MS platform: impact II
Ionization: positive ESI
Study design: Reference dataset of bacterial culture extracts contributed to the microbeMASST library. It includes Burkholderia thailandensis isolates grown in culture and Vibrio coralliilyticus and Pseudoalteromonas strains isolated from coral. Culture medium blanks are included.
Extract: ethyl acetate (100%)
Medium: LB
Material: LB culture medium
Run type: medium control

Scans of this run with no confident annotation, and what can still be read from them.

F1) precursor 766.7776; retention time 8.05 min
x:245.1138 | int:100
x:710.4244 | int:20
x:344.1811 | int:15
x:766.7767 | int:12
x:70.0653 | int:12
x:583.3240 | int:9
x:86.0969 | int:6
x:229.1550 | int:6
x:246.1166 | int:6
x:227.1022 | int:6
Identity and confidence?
Low-mass fragments fit 86.0969 C5H12N+, 70.0653 C4H8N+.

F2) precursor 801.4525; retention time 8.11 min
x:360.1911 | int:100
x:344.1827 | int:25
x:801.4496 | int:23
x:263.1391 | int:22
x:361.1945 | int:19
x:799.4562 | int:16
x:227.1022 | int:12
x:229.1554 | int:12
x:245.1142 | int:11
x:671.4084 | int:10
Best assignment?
Not annotated.

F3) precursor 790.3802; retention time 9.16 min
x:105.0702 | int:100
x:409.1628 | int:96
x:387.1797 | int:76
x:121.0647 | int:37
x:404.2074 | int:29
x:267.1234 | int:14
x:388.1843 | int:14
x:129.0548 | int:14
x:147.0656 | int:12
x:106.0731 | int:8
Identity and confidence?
Best ion formula, uncertain: C44H56NO12+. This ion alone may not settle the call.
Peaks: 105.0702 = C8H9+; 121.0647 = C8H9O+; 129.0548 = C6H9O3+; 147.0656 = C6H11O4+; 267.1234 = C14H19O5+; 387.1797 = C22H27O6+; 404.2074 = C22H30NO6+

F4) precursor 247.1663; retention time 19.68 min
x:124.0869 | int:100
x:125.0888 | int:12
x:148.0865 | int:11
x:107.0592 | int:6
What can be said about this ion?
Best ion formula, uncertain: C12H19N6+.
Peaks: 124.0869 = C6H10N3+; 148.0865 = C8H10N3+ (C4H9N3 lost)
